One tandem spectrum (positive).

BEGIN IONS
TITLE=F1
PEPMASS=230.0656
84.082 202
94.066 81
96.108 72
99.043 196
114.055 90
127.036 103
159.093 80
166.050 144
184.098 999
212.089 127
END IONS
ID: Tentative composition C9H12NO6+. Much of the strong signal is not assigned to this ion. RT = 0.6 min

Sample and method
Organism: Mus musculus
Mass spectrometer: impact
Material: caecum tissue
Method: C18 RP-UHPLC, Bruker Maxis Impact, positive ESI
Health: healthy
Extract: methanol-water (1:1)
Data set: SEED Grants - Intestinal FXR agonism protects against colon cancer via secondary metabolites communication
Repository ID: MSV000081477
